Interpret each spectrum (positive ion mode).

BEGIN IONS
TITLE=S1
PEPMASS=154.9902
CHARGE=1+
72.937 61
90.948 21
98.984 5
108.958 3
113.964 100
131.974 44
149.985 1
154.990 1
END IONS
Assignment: Reads as inorganic or metal-containing ion. RT = 411 s

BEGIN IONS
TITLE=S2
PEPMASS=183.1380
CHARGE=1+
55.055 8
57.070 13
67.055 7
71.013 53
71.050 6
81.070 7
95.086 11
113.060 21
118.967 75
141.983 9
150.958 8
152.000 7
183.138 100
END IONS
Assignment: Ion C11H19O2+, likely [M+H]+ of C11H18O2; structure open. RT = 413 s.
Peaks:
55.055 = C4H7+
57.070 = C4H9+
67.055 = C5H7+
71.013 = C3H3O2+
71.050 = C4H7O+
81.070 = C6H9+
95.086 = C7H11+
113.060 = C6H9O2+
183.138 = precursor
Chance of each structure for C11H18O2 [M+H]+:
2-hexyl-2,3-dihydropyran-4-one, CCCCCCC1CC(=O)C=CO1 0.06
4-hexyl-3-hydroxycyclopent-2-en-1-one, CCCCCCC1CC(=O)C=C1O 0.04
none of these 0.90

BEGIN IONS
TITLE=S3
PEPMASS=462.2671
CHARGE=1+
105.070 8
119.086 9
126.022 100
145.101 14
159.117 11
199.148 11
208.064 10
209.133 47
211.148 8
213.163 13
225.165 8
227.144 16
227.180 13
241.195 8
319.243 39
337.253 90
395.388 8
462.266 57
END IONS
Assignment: Ion formula probably C26H40NO4S+. RT = 413 s.
Peaks:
105.070 = C8H9+
119.086 = C9H11+
126.022 = C2H8NO3S+
145.101 = C11H13+
159.117 = C12H15+
199.148 = C15H19+
208.064 = C7H14NO4S+
209.133 = C16H17+
211.148 = C16H19+
213.163 = C16H21+
225.165 = C17H21+
227.144 = C16H19O+
227.180 = C17H23+
241.195 = C18H25+
319.243 = C24H31+
337.253 = C24H33O+
462.266 = precursor

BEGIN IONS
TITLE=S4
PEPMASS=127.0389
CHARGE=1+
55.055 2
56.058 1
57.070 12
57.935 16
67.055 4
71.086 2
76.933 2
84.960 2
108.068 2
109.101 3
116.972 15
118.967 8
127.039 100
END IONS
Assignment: Ion formula probably C6H7O3+. May be an in-source fragment. RT = 417 s

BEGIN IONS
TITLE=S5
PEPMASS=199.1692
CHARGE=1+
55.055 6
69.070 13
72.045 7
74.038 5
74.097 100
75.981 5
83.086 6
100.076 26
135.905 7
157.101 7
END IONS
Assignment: Ion formula C12H23O2+; adduct and structure open. Much of the strong signal is not assigned to this ion. RT = 420 s

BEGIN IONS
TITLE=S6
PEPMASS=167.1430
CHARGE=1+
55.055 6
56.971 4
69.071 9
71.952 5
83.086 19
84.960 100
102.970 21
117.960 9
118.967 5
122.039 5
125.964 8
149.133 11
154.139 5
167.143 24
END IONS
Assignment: Ion formula probably C11H19O+. Much of the strong signal is not assigned to this ion. RT = 420 s

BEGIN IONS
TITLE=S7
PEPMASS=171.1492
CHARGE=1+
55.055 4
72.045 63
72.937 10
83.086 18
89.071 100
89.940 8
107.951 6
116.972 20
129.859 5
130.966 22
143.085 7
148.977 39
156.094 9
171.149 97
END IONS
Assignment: [M+H]+ of C9H18N2O; best candidate, uncertain: 3-Cyclohexyl-1,1-dimethylurea, CN(C)C(=O)NC1CCCCC1. RT = 421 s.
Peaks:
55.055 = C4H7+
72.045 = C3H6NO+
83.086 = C6H11+
89.071 = C3H9N2O+
171.149 = precursor
Chance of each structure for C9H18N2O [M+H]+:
3-Cyclohexyl-1,1-dimethylurea, CN(C)C(=O)NC1CCCCC1 0.58
none of these 0.42

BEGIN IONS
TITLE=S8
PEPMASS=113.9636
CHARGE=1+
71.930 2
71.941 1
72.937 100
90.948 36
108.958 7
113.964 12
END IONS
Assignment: Likely iron adduct ion: FeC2H4NO+. RT = 424 s

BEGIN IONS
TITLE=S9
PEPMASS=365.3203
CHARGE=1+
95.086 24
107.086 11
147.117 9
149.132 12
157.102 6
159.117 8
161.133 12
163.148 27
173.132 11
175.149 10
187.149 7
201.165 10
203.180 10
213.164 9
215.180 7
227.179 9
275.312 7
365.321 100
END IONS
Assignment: Ion formula probably C27H41+. RT = 426 s.
Peaks:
95.086 = C7H11+
107.086 = C8H11+
147.117 = C11H15+
149.132 = C11H17+
157.102 = C12H13+
159.117 = C12H15+
161.133 = C12H17+
163.148 = C12H19+
173.132 = C13H17+
175.149 = C13H19+
187.149 = C14H19+
203.180 = C15H23+
213.164 = C16H21+
215.180 = C16H23+
227.179 = C17H23+
365.321 = precursor
Chance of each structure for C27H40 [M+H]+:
C=C(C)C=CC=C(C)C1=CCC2C3CCC4CCCCC4(C)C3CCC12C 0.13
CC=CC(C)=CC=CCC(C)C=CC=C(C)C=CC1=C(C)CCCC1(C)C 0.04
none of these 0.83

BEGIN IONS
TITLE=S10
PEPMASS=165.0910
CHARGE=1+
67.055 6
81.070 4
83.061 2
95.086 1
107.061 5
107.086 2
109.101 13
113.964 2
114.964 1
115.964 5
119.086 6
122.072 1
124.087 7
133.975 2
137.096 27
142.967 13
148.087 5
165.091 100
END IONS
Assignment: [M+H]+ of C10H12O2; best candidate, uncertain: Duroquinone, CC1=C(C)C(=O)C(C)=C(C)C1=O. RT = 426 s.
Peaks:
67.055 = C5H7+
81.070 = C6H9+
95.086 = C7H11+
107.086 = C8H11+
109.101 = C8H13+
119.086 = C9H11+
137.096 = C9H13O+
165.091 = precursor
Chance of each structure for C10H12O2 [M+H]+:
Duroquinone, CC1=C(C)C(=O)C(C)=C(C)C1=O 0.63
CC1=C2CCC(C)C=C2OC1=O 0.04
none of these 0.33

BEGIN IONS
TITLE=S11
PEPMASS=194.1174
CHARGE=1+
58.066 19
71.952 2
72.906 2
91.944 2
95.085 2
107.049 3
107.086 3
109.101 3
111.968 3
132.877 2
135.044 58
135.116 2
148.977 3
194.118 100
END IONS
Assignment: [M]+ of C11H16NO2; best candidate, uncertain: (4-carboxyphenyl)methyl-trimethylazanium, C[N+](C)(C)Cc1ccc(C(=O)O)cc1. RT = 427 s.
Peaks:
58.066 = C3H8N+
107.049 = C7H7O+
107.086 = C8H11+
109.101 = C8H13+
135.044 = C8H7O2+
194.118 = precursor
Chance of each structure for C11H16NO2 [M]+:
(4-carboxyphenyl)methyl-trimethylazanium, C[N+](C)(C)Cc1ccc(C(=O)O)cc1 0.57
(3-carboxyphenyl)methyl-trimethylazanium, C[N+](C)(C)Cc1cccc(C(=O)O)c1 0.06
none of these 0.37

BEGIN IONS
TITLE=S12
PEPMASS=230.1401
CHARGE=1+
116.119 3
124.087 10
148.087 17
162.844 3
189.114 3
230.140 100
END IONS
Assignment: Ion formula C12H16N5+; adduct and structure open. A better scan would help confirm this. RT = 430 s.
Peaks:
124.087 = C6H10N3+
148.087 = C8H10N3+
189.114 = C10H13N4+
230.140 = precursor

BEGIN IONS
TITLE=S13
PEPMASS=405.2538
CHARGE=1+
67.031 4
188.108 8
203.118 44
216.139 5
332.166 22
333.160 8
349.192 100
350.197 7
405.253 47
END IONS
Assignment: Ion C26H33N2O2+, likely [M+H]+ of C26H32N2O2; structure open. RT = 433 s.
Peaks:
188.108 = C12H14NO+
203.118 = C12H15N2O+
216.139 = C14H18NO+
332.166 = C22H22NO2+
333.160 = C21H21N2O2+
349.192 = C22H25N2O2+
405.253 = precursor

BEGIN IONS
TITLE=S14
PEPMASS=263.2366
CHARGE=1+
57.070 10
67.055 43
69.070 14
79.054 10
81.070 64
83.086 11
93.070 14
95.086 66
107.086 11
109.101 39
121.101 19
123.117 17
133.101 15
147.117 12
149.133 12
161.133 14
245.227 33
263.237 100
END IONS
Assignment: Ion formula C18H31O+; adduct and structure open. Class: Fatty Acyls. RT = 439 s.
Peaks:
57.070 = C4H9+
67.055 = C5H7+
69.070 = C5H9+
79.054 = C6H7+
81.070 = C6H9+
83.086 = C6H11+
93.070 = C7H9+
95.086 = C7H11+
107.086 = C8H11+
109.101 = C8H13+
121.101 = C9H13+
123.117 = C9H15+
133.101 = C10H13+
147.117 = C11H15+
149.133 = C11H17+
161.133 = C12H17+
245.227 = C18H29+
263.237 = precursor

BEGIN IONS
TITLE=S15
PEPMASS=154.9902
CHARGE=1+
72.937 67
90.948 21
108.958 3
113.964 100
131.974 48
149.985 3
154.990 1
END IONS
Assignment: Reads as inorganic or metal-containing ion. RT = 442 s

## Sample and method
Organism or sample type: Mus musculus
MS platform: Q Exactive
Preparation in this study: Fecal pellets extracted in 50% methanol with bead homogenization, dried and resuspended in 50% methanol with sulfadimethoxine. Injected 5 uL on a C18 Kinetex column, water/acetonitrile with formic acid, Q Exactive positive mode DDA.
Sample: latitude and longitude as deposited: 40.10 N, 107.25 W; time: day 62; treatment: heat-killed Mycobacterium vaccae immunization (vs vehicle); method: C18 reverse phase, positive mode, Q Exactive; setting: normal light:dark cycle; social defeat: SHC; strain: C57BL/6N; material: feces
Title: ONR Primary - Stool
Tags: GNPS, stool, sleep, metabolomics
